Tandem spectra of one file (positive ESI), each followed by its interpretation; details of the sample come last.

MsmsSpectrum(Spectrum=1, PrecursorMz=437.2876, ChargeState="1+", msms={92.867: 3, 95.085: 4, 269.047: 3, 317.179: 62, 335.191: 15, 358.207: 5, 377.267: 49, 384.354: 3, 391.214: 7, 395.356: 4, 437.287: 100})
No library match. No formula scored well. Losses from the precursor: C2H4O2 to 377.267. Low-mass fragments fit 95.085 C7H11+. Retention 515 s.

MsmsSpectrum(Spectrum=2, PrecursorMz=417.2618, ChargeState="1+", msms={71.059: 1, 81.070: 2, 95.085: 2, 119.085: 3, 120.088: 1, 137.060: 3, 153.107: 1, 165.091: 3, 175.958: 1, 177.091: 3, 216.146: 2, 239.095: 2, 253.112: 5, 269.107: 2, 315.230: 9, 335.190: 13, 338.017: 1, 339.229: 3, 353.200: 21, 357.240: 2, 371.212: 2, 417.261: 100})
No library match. No formula scored well. Low-mass fragments fit 165.091 C10H13O2+, 119.085 C9H11+, 95.085 C7H11+, 81.070 C6H9+. Retention 507 s.

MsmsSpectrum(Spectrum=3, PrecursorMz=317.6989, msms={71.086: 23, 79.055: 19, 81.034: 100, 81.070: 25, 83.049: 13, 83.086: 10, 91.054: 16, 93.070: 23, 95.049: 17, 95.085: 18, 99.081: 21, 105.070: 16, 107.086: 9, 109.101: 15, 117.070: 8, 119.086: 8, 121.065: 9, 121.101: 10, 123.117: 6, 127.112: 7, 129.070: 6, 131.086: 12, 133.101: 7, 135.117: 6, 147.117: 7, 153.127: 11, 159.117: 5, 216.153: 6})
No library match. No formula scored well. Low-mass fragments fit 117.070 C9H9+, 109.101 C8H13+, 107.086 C8H11+, 105.070 C8H9+, 99.081 C6H11O+, 95.085 C7H11+, 95.049 C6H7O+, 93.070 C7H9+, 91.054 C7H7+, 83.086 C6H11+, 83.049 C5H7O+, 81.070 C6H9+, 81.034 C5H5O+, 79.055 C6H7+, 71.086 C5H11+. Retention 482 s.

MsmsSpectrum(Spectrum=4, PrecursorMz=435.2722, ChargeState="1+", msms={81.070: (6, "C6H9+"), 93.070: (7, "C7H9+"), 93.083: 4, 95.086: (8, "C7H11+"), 125.021: (7, "C4H6NaO3+"), 134.087: 4, 137.061: (4, "C8H9O2+"), 143.005: 4, 182.055: 14, 195.063: (19, "C8H12NaO4+"), 306.180: 14, 359.911: 4, 375.251: (100, "C21H36NaO4+"), 398.316: 4, 435.270: (27, "C23H40NaO6+ (precursor)")})
C23H40NaO6+; most likely C23H40O6 as [M+Na]+. No structure assigned. Estimated probability 0.81. Retention 474 s.

MsmsSpectrum(Spectrum=5, PrecursorMz=336.2175, msms={71.086: (7, "C5H11+"), 72.938: 2, 80.050: 2, 81.070: (6, "C6H9+"), 83.086: (6, "C6H11+"), 85.101: (7, "C6H13+"), 95.086: (13, "C7H11+"), 97.101: (4, "C7H13+"), 107.085: 2, 108.045: (17, "C6H6NO+"), 109.101: (8, "C8H13+"), 110.060: (6, "C6H8NO+"), 136.039: (78, "C7H6NO2+"), 138.055: 3, 154.050: (9, "C7H8NO3+"), 183.174: 3, 292.227: 3, 318.207: (16, "C19H28NO3+"), 336.218: (100, "C19H30NO4+ (precursor)")})
[M+H]+ of C19H29NO4; a weak lead is 5-(dodecanoylamino)-2-hydroxybenzoic acid, CCCCCCCCCCCC(=O)Nc1ccc(O)c(C(=O)O)c1 or something close to it. Estimated probability 0.53. Retention 489 s.
Possible structures for C19H29NO4 [M+H]+ (probability): 5-(dodecanoylamino)-2-hydroxybenzoic acid, CCCCCCCCCCCC(=O)Nc1ccc(O)c(C(=O)O)c1: 0.38; something else: 0.62

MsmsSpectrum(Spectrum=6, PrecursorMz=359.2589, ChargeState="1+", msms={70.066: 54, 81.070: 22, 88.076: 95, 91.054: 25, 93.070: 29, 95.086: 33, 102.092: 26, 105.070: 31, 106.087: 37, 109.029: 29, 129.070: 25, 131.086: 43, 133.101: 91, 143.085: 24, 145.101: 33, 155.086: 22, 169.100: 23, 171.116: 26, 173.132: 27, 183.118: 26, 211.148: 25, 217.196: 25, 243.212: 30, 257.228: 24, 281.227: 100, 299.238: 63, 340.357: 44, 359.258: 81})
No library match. No formula scored well. Losses from the precursor: C2H4O2 to 299.238. Low-mass fragments fit 171.116 C13H15+, 155.086 C12H11+, 145.101 C11H13+, 143.085 C11H11+, 133.101 C10H13+, 131.086 C10H11+, 129.070 C10H9+, 109.029 C6H5O2+, 106.087 C4H12NO2+, 105.070 C8H9+, 102.092 C5H12NO+, 95.086 C7H11+, 93.070 C7H9+, 91.054 C7H7+, 88.076 C4H10NO+, 81.070 C6H9+, 70.066 C4H8N+. Retention 480 s.

MsmsSpectrum(Spectrum=7, PrecursorMz=463.2828, ChargeState="1+", msms={79.055: (8, "C6H7+"), 81.070: (27, "C6H9+"), 83.086: (8, "C6H11+"), 91.054: (5, "C7H7+"), 93.070: (8, "C7H9+"), 95.086: (24, "C7H11+"), 97.101: (5, "C7H13+"), 98.984: (39, "H4O4P+"), 105.070: (4, "C8H9+"), 107.086: 4, 109.101: (12, "C8H13+"), 119.086: (5, "C9H11+"), 121.101: 5, 123.117: (5, "C9H15+"), 127.015: (16, "C2H8O4P+"), 133.101: (5, "C10H13+"), 155.010: (16, "C3H8O5P+"), 183.042: (22, "C5H12O5P+"), 198.128: 7, 201.052: (5, "C5H14O6P+"), 211.135: 4, 263.237: (5, "C18H31O+"), 267.194: 4, 337.274: (100, "C21H37O3+"), 338.187: 9, 339.190: 8, 406.249: 5, 407.252: 13})
[M+H]+ of C23H43O7P; a weak lead is CCCCCC=CCC=CCCCCCCCC(=O)OCC(O)COP(=O)(O)OCC or something close to it. Class: Glycerophospholipids. Estimated probability 0.52. Retention 495 s.
Possible structures for C23H43O7P [M+H]+ (probability): CCCCCC=CCC=CCCCCCCCC(=O)OCC(O)COP(=O)(O)OCC: 0.40; CCCCCC=CCC=CCCCCCCCC(=O)OC(CO)COP(=O)(O)OCC (in silico): 0.03; something else: 0.57

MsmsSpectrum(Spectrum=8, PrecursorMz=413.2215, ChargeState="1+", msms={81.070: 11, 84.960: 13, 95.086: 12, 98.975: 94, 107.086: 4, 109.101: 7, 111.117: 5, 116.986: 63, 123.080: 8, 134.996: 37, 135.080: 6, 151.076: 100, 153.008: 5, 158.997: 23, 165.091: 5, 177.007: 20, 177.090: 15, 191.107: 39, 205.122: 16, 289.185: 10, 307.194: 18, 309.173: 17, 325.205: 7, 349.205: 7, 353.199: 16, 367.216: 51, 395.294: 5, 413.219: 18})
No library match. No formula scored well. Losses from the precursor: CH2O2 to 367.216, C2H4O2 to 353.199. Low-mass fragments fit 151.076 C9H11O2+, 135.080 C9H11O+, 123.080 C8H11O+, 109.101 C8H13+, 95.086 C7H11+, 81.070 C6H9+. Retention 511 s.

MsmsSpectrum(Spectrum=9, PrecursorMz=295.2273, ChargeState="1+", msms={79.054: (33, "C6H7+"), 81.034: (43, "C5H5O+"), 81.070: (44, "C6H9+"), 83.049: (14, "C5H7O+"), 83.086: (9, "C6H11+"), 91.054: (16, "C7H7+"), 93.070: (39, "C7H9+"), 95.049: (40, "C6H7O+"), 95.086: (21, "C7H11+"), 97.101: (9, "C7H13+"), 105.070: (21, "C8H9+"), 107.086: (31, "C8H11+"), 109.065: (8, "C7H9O+"), 109.101: (14, "C8H13+"), 119.085: (12, "C9H11+"), 121.101: 15, 125.096: (12, "C8H13O+"), 133.101: (19, "C10H13+"), 135.117: (14, "C10H15+"), 147.117: (17, "C11H15+"), 149.133: (12, "C11H17+"), 151.112: (39, "C10H15O+"), 161.133: (21, "C12H17+"), 163.148: (7, "C12H19+"), 231.211: (8, "C17H27+"), 241.195: (10, "C18H25+"), 259.206: (7, "C18H27O+"), 277.216: (100, "C18H29O2+")})
C18H31O3+; most likely C18H30O3 as [M+H]+. No structure assigned. Estimated probability 0.97. Retention 485 s.

MsmsSpectrum(Spectrum=10, PrecursorMz=279.1595, msms={71.086: 2, 79.054: 2, 81.070: (11, "C6H9+"), 85.101: 3, 91.054: 3, 93.070: (4, "C7H9+"), 95.086: (13, "C7H11+"), 107.086: 4, 109.101: (5, "C8H13+"), 113.096: 2, 121.101: 2, 123.117: 3, 133.102: 2, 135.117: 3, 137.132: 2, 147.117: 3, 149.023: (100, "C8H5O3+"), 261.221: 3})
C16H23O4+; most likely C16H22O4 as [M+H]+. No structure assigned. Class: Benzene and substituted derivatives. Estimated probability 0.97. Retention 496 s.
Possible structures for C16H22O4 [M+H]+ (probability): Dibutyl phthalate, CCCCOC(=O)c1ccccc1C(=O)OCCCC: 0.30; Diisobutyl phthalate, CC(C)COC(=O)c1ccccc1C(=O)OCC(C)C: 0.06; something else: 0.64

MsmsSpectrum(Spectrum=11, PrecursorMz=323.2736, ChargeState="1+", msms={79.054: (6, "C6H7+"), 81.070: (20, "C6H9+"), 91.054: (7, "C7H7+"), 93.070: (13, "C7H9+"), 95.086: (17, "C7H11+"), 105.070: (12, "C8H9+"), 107.086: (14, "C8H11+"), 109.101: (12, "C8H13+"), 119.086: (9, "C9H11+"), 121.101: 12, 131.086: (9, "C10H11+"), 133.101: (10, "C10H13+"), 135.117: (11, "C10H15+"), 145.101: (12, "C11H13+"), 147.117: (8, "C11H15+"), 149.133: (6, "C11H17+"), 159.117: (12, "C12H15+"), 161.133: (10, "C12H17+"), 173.132: (7, "C13H17+"), 187.148: (13, "C14H19+"), 199.148: (7, "C15H19+"), 201.163: (8, "C15H21+"), 213.164: (20, "C16H21+"), 215.180: (8, "C16H23+"), 227.180: (10, "C17H23+"), 241.195: (7, "C18H25+"), 259.063: 43, 323.276: (100, "C24H35+ (precursor)")})
The ion is C24H35+. Estimated probability 0.94. Retention 518 s.

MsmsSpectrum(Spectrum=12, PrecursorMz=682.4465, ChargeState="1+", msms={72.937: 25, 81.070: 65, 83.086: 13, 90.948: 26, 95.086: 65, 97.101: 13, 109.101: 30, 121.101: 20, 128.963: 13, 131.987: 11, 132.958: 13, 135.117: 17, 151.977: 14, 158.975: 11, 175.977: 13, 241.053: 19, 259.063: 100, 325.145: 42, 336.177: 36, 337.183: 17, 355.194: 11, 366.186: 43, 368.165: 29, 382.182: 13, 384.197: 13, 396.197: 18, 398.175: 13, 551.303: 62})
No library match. Tentative formulas, best first: C44H60NO5+ 0.10. Low-mass fragments fit 135.117 C10H15+, 109.101 C8H13+, 97.101 C7H13+, 95.086 C7H11+, 83.086 C6H11+, 81.070 C6H9+. Retention 519 s.

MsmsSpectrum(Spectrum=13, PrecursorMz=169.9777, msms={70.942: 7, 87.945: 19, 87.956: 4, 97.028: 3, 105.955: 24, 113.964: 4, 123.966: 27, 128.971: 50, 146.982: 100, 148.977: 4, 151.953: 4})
Likely inorganic or metal-containing ion. Estimated probability 0.80. Retention 483 s.

MsmsSpectrum(Spectrum=14, PrecursorMz=495.3089, ChargeState="1+", msms={81.070: (9, "C6H9+"), 83.086: 3, 95.086: (10, "C7H11+"), 97.101: 4, 98.984: (80, "H4O4P+"), 109.101: (5, "C8H13+"), 155.010: (100, "C3H8O5P+"), 173.021: (17, "C3H10O6P+"), 229.048: (14, "C6H14O7P+")})
C24H48O8P+; most likely C24H47O8P as [M+H]+. No structure assigned. Class: Glycerophospholipids. Estimated probability 0.99. Retention 508 s.

MsmsSpectrum(Spectrum=15, PrecursorMz=413.3418, ChargeState="1+", msms={81.070: (8, "C6H9+"), 83.086: 3, 84.960: 2, 95.085: (10, "C7H11+"), 98.975: 11, 109.101: (6, "C8H13+"), 116.986: 9, 123.081: (5, "C8H11O+"), 123.117: 3, 134.997: 5, 135.080: (4, "C9H11O+"), 137.133: 2, 151.075: (100, "C9H11O2+"), 158.996: 3, 163.112: 3, 165.091: (6, "C10H13O2+"), 177.008: 3, 177.091: (21, "C11H13O2+"), 191.107: (40, "C12H15O2+"), 203.107: 4, 205.122: (20, "C13H17O2+"), 219.137: 3, 307.195: 3, 367.216: 6, 413.341: (8, "C28H45O2+ (precursor)")})
[M+H]+ of C28H44O2; a weak lead is CC(C)=CCCC(C)CCCC(C)=CCCC1(C)CCc2cc(O)c(C)c(C)c2O1 or something close to it. Class: Prenol lipids. Estimated probability 0.52. Retention 513 s.
Possible structures for C28H44O2 [M+H]+ (probability): CC(C)=CCCC(C)CCCC(C)=CCCC1(C)CCc2cc(O)c(C)c(C)c2O1: 0.20; CC(=CCCC1(C)CCc2c(C)c(O)cc(C)c2O1)CCC=C(C)CCCC(C)C: 0.20; C=CC(C(C)CCC=C(C)CCCC(C)C)C1(C)CCc2c(C)c(O)cc(C)c2O1: 0.03; something else: 0.57

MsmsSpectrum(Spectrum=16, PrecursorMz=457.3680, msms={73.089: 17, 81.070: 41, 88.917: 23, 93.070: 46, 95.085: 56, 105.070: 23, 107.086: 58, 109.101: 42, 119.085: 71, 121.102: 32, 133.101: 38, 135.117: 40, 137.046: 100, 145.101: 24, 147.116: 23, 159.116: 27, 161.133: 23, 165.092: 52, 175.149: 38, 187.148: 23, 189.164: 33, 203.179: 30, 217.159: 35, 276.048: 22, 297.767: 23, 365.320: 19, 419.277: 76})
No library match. No formula scored well. Low-mass fragments fit 165.092 C10H13O2+, 161.133 C12H17+, 137.046 C5H5N4O+, 135.117 C10H15+, 133.101 C10H13+, 119.085 C9H11+, 109.101 C8H13+, 107.086 C8H11+, 105.070 C8H9+, 95.085 C7H11+, 93.070 C7H9+, 81.070 C6H9+. Retention 499 s.

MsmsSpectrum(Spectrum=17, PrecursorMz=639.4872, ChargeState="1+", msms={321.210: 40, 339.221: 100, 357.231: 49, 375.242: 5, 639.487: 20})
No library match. Tentative formulas, best first: C36H68N2O5P+ 0.10. Retention 520 s.

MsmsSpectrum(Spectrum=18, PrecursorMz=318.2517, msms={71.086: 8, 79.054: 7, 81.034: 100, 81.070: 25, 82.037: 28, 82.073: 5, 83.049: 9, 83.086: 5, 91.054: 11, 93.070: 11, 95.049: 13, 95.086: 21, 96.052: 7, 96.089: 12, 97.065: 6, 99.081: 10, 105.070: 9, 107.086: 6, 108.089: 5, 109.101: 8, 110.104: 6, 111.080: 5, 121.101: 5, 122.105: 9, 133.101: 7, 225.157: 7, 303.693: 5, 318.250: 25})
Best ion formula, uncertain: C21H33O2+. The selected precursor is its M+1 isotope peak. Estimated probability 0.89. Retention 480 s.

MsmsSpectrum(Spectrum=19, PrecursorMz=431.2567, msms={79.055: 4, 81.070: (11, "C6H9+"), 93.070: (7, "C7H9+"), 95.086: (11, "C7H11+"), 105.070: 3, 107.086: (5, "C8H11+"), 109.101: (7, "C8H13+"), 113.000: (92, "CH6O4P+"), 115.037: 4, 119.085: 3, 121.065: 3, 121.101: 4, 133.101: (6, "C10H13+"), 135.117: 3, 139.076: 2, 147.117: (5, "C11H15+"), 149.132: 3, 157.102: 2, 161.132: 3, 169.026: (100, "C4H10O5P+"), 187.149: 4, 245.227: 3, 251.180: 2, 263.237: (7, "C18H31O+"), 269.190: (5, "C19H25O+"), 287.202: (5, "C19H27O2+"), 299.237: (5, "C21H31O+"), 413.306: 7})
Best ion formula, uncertain: C22H40O6P+. This ion alone may not settle the call. Estimated probability 0.65. Retention 481 s.

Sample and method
The study covers: Homo sapiens, Solanum lycopersicum
Mass spectrometer: Q Exactive
Preparation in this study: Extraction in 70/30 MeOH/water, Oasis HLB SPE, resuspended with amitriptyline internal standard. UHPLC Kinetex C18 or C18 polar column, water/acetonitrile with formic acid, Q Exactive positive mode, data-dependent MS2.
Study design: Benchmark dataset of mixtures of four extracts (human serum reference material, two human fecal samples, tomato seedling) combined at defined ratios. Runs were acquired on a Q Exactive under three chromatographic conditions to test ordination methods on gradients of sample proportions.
Group: mixture percent fecal 1_fecal 2_tomato_serum: 50_0_50_0
Extract: 70/30 methanol/water, SPE
Material: mixture of extracts
Method: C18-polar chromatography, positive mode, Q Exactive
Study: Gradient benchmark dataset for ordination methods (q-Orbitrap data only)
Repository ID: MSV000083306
